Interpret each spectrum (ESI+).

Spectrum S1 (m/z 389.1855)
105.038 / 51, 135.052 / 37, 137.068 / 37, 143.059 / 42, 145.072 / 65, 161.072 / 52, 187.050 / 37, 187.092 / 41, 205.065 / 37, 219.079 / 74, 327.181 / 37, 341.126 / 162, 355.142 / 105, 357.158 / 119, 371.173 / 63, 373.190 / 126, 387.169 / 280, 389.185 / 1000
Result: Precursor loses H2O to 371.173, CH4O to 357.158. Elutes at 1.3 min.

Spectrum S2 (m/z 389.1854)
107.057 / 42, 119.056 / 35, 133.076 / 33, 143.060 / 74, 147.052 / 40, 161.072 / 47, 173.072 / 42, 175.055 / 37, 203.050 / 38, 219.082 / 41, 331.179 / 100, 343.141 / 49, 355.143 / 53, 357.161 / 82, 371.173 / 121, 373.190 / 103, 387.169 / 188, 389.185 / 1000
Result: Tentative composition C19H26ClN6O+. A better scan would help confirm this. Elutes at 1.4 min.

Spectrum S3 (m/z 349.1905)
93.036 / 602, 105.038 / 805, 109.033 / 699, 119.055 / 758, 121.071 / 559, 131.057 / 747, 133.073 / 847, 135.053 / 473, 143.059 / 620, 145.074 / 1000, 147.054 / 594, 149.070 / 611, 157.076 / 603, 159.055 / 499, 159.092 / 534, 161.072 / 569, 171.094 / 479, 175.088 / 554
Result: Small ions: 157.076 C10H9N2+. Elutes at 1.4 min.

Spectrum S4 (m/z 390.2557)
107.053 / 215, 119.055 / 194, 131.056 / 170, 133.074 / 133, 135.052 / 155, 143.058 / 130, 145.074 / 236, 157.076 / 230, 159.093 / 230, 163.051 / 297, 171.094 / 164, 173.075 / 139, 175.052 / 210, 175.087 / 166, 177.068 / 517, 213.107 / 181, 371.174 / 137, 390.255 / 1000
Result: Small ions: 157.076 C10H9N2+. Elutes at 1.6 min.

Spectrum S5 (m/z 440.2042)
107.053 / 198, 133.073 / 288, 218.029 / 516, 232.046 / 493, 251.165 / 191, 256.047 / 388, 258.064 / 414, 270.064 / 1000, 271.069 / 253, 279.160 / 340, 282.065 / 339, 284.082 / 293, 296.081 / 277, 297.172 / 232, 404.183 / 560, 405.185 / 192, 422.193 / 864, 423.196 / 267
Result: Precursor loses H2O to 422.193, 2 H2O to 404.183. Elutes at 1.3 min.

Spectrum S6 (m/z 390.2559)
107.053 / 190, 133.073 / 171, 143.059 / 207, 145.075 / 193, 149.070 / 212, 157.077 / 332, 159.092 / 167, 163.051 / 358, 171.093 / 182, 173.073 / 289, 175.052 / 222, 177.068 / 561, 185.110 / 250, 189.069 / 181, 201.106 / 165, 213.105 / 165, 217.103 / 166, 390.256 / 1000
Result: No annotation. Elutes at 1.5 min.

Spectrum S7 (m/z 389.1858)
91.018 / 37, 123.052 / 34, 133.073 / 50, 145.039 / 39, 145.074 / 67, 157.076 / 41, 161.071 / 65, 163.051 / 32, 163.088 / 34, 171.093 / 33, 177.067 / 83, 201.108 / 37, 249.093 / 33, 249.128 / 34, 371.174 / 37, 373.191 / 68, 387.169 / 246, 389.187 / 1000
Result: Precursor loses H2O to 371.174. Tentative composition C19H26ClN6O+. A better scan would help confirm this. Elutes at 1.4 min.

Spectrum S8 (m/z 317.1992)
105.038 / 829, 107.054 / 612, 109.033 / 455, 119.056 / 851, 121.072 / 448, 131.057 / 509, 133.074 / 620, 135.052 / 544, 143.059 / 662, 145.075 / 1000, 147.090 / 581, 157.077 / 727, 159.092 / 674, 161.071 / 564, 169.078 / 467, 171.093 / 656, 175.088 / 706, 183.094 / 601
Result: Small ions: 157.077 C10H9N2+. Elutes at 1.5 min.

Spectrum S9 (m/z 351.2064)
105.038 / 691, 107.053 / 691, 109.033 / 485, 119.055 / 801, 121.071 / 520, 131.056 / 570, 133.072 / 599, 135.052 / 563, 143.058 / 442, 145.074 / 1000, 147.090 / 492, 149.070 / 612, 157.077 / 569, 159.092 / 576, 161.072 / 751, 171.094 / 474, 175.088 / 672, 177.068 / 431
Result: Not annotated. Elutes at 1.4 min.

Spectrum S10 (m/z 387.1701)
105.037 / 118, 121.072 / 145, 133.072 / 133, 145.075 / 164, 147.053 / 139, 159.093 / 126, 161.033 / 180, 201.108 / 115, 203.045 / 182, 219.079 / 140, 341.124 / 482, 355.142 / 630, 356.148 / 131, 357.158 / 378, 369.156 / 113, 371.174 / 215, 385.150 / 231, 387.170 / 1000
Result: Precursor loses CH2O to 357.158, CH4O to 355.142. Elutes at 1.4 min.

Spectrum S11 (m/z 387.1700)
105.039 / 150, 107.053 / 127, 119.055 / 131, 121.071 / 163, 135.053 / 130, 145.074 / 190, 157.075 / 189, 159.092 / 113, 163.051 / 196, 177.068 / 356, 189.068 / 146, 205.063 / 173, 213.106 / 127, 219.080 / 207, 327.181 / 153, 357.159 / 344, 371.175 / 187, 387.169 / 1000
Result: Precursor loses CH2O to 357.159. Elutes at 1.2 min.

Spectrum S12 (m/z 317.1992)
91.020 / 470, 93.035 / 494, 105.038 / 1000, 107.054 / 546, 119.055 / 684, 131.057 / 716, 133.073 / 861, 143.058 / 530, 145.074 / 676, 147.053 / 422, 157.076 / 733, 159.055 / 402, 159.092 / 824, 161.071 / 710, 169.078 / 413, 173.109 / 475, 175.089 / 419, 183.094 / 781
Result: Small ions: 157.076 C10H9N2+. Elutes at 1.6 min.

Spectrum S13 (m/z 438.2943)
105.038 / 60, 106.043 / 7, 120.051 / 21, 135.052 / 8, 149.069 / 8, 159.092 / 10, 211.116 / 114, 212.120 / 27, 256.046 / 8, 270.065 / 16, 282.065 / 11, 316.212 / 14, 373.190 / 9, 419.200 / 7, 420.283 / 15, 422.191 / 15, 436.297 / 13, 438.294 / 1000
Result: Precursor loses H2O to 420.283. Elutes at 1.7 min.

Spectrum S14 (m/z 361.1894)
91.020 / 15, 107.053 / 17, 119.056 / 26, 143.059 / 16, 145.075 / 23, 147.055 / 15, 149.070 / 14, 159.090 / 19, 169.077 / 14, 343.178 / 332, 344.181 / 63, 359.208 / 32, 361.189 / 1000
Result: Precursor loses H2O to 343.178. Main product ions: 343.178 C21H24N2NaO+, 169.077 C11H9N2+, 149.070 C8H9N2O+, 147.055 C8H7N2O+, 145.075 C9H9N2+, 143.059 C7H8N2Na+. Tentative composition C21H26N2NaO2+. Elutes at 1.6 min.

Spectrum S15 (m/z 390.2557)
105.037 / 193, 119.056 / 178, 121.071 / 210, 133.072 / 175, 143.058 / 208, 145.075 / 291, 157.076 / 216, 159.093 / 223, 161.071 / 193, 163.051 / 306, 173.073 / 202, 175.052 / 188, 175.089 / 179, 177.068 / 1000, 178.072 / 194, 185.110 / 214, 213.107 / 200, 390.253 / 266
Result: Small ions: 157.076 C10H9N2+. Elutes at 1.5 min.

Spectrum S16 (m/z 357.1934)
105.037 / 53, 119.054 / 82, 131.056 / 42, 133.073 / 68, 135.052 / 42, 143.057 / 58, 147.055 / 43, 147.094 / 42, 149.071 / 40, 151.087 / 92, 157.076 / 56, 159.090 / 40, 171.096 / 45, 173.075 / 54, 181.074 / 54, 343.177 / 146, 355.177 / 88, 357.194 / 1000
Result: Small ions: 157.076 C10H9N2+. Elutes at 1.6 min.

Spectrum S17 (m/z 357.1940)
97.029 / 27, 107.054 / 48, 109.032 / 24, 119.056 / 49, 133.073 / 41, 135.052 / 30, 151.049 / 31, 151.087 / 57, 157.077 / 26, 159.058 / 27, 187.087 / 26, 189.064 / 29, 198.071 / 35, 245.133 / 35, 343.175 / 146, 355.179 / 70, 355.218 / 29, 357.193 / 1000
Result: Small ions: 151.087 C8H11N2O+, 97.029 C5H5O2+. Elutes at 1.6 min.

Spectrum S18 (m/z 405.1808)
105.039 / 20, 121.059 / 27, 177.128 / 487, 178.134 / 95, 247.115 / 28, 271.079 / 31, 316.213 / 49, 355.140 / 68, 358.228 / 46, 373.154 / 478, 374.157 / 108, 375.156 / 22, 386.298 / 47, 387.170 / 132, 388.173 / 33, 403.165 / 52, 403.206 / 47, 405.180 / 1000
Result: Precursor loses H2O to 387.170, CH4O to 373.154. Elutes at 1.4 min.

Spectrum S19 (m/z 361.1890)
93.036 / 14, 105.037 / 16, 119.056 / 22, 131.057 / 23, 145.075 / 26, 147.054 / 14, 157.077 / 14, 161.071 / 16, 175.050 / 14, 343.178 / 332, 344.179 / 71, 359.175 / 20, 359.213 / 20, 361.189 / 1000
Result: Precursor loses H2O to 343.178. Tentative composition C21H26N2NaO2+. Elutes at 1.7 min.

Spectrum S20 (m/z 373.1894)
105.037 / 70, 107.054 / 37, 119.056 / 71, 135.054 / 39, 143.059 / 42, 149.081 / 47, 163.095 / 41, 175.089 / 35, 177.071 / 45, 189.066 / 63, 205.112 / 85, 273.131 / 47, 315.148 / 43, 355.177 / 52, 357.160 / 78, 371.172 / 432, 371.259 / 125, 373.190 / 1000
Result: Precursor loses H2O to 355.177. Elutes at 1.3 min.

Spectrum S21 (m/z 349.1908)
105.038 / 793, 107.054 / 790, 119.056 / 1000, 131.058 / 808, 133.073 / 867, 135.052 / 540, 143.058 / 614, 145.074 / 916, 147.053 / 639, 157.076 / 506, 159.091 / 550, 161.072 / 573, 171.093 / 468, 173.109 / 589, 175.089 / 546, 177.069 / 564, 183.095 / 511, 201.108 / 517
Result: Small ions: 157.076 C10H9N2+. Elutes at 1.4 min.

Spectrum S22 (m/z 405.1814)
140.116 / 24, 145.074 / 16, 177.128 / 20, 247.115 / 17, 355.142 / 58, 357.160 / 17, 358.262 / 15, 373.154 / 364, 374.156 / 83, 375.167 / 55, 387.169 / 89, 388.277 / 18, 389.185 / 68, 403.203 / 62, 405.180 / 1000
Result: Precursor loses H2O to 387.169, CH4O to 373.154. Tentative composition C24H25N2O4+. Another ion of the same compound would help confirm this. Elutes at 1.6 min.

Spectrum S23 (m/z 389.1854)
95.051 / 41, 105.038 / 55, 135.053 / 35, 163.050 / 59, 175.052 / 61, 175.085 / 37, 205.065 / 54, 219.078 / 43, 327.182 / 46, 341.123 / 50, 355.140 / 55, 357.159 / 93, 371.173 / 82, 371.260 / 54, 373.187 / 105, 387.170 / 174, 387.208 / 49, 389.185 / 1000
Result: Precursor loses CH4O to 357.159. Tentative composition C19H26ClN6O+. A better scan would help confirm this. Elutes at 1.4 min.

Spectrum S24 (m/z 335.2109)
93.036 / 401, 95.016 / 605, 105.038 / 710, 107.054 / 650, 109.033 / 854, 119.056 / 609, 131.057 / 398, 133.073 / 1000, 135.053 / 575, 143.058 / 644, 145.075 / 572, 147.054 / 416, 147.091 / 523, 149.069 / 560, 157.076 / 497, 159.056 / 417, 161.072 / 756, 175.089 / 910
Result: Small ions: 157.076 C10H9N2+. Elutes at 1.5 min.

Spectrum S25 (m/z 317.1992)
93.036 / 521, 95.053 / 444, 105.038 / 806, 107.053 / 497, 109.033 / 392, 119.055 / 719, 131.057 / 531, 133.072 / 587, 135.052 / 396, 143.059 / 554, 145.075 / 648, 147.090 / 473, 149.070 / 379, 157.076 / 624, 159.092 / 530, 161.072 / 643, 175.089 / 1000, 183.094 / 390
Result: Small ions: 157.076 C10H9N2+. Elutes at 1.5 min.

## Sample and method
Organism: Sarcophyton trocheliophorum
Instrument: maXis
Study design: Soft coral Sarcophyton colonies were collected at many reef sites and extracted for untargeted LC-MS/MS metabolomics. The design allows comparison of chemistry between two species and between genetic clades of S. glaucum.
Method: C18 reverse phase, ESI positive, maXis
Extract: dichloromethane-methanol (1:1)
Material: soft coral tissue, dried
Latitude and longitude as deposited: 7.31 N, 134.52 E
Dataset: Sarcophyton coral samples from Palau
